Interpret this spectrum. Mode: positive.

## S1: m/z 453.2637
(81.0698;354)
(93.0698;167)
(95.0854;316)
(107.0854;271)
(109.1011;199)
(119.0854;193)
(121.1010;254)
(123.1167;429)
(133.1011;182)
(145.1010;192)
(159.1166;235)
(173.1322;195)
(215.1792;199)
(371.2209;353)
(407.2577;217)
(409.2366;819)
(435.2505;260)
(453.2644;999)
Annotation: Composition C28H37O5+; not identified further. A better scan would help confirm this. Confidence 0.93. RT 312 s.
Annotated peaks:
453.2644 = precursor
409.2366 = C26H33O4+
407.2577 = C27H35O3+
371.2209 = C23H31O4+
215.1792 = C16H23+
173.1322 = C13H17+
159.1166 = C12H15+
145.1010 = C11H13+
133.1011 = C10H13+
123.1167 = C9H15+
119.0854 = C9H11+
109.1011 = C8H13+
107.0854 = C8H11+
95.0854 = C7H11+
93.0698 = C7H9+
81.0698 = C6H9+

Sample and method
Species: Alternaria
Instrument: Q Exactive
This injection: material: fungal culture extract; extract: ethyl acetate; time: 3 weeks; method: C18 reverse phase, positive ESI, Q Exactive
Title: Chemical and Genetic Fungal Diversity
Accession: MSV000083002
